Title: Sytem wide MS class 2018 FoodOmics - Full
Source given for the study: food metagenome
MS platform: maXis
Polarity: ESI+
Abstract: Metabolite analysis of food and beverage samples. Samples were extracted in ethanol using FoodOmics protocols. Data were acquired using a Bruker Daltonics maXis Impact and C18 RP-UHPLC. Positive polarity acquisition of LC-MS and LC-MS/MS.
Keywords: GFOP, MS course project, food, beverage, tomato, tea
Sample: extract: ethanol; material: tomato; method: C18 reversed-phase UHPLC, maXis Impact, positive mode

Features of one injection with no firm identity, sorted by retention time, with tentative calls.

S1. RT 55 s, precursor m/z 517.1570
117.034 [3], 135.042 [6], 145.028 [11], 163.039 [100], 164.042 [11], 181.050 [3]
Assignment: [M+H]+ of C22H28O14; a weak lead is O=C(C=Cc1ccc(OC2OC(CO)C(O)C(O)C2O)c(O)c1)OC1CC(O)(C(=O)O)CC(O)C1O or something close to it. Estimated probability 0.52.
Structure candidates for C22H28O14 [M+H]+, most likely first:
O=C(C=Cc1ccc(OC2OC(CO)C(O)C(O)C2O)c(O)c1)OC1CC(O)(C(=O)O)CC(O)C1O: 0.13
4-O-(4-O-glucopyranosylcaffeoyl)quinic acid, O=C(C=Cc1ccc(OC2OC(CO)C(O)C(O)C2O)c(O)c1)OC1C(O)CC(O)(C(=O)O)CC1O: 0.06
something else: 0.81
Peak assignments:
163.039 = C9H7O3+
145.028 = C9H5O2+

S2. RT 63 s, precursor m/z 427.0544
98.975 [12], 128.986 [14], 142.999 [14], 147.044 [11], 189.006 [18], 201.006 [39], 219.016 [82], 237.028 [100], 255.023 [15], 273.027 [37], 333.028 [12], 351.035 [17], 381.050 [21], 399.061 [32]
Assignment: Reads as calcium adduct ion (CaC13H22NO10Cl+). Estimated probability 0.57.

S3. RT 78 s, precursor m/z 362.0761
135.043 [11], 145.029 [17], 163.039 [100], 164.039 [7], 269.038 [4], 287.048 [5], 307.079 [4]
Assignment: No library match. No formula scored well.

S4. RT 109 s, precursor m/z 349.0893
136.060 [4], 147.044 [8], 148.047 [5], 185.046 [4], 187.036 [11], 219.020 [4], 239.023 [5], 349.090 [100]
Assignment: Ion C15H18NaO8+, likely [M+Na]+ of C15H18O8; structure open.

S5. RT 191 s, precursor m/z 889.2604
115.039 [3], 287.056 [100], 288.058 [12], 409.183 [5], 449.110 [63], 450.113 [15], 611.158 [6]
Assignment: [M+H]+ of C38H48O24; a weak lead is CC1OC(OCC2OC(Oc3c(-c4ccc(O)cc4)oc4cc(OC5OC(CO)C(O)C(O)C5O)cc(O)c4c3=O)C(OC3OCC(O)C(O)C3O)C(O)C2O)C(O)C(O)C1O or something close to it. Class: Flavonoids. Estimated probability 0.52.
Peak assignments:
611.158 = C27H31O16+
409.183 = C21H29O8+
287.056 = C15H11O6+

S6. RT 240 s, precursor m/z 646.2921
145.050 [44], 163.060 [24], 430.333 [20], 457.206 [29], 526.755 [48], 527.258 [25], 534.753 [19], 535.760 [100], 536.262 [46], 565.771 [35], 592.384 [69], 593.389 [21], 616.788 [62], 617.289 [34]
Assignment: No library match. No formula scored well.

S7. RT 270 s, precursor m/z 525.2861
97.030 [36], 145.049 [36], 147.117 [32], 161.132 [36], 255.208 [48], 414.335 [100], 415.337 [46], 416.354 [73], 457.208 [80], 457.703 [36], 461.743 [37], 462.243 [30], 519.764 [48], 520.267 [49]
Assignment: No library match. No formula scored well. By mass alone: 161.132 C12H17+, 147.117 C11H15+.

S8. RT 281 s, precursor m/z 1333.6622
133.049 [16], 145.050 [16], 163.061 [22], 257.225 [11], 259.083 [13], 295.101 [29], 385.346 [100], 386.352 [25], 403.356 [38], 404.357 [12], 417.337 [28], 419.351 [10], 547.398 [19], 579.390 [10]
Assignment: Best ion formula, uncertain: C61H103O31+. The selected precursor is its M+2 isotope peak. Estimated probability 0.79.

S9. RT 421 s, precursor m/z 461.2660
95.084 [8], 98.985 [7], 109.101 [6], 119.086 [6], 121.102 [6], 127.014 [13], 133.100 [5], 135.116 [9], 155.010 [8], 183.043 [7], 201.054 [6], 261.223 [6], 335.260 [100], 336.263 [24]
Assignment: Ion formula C23H42O7P+; adduct and structure open. This ion alone may not settle the call.
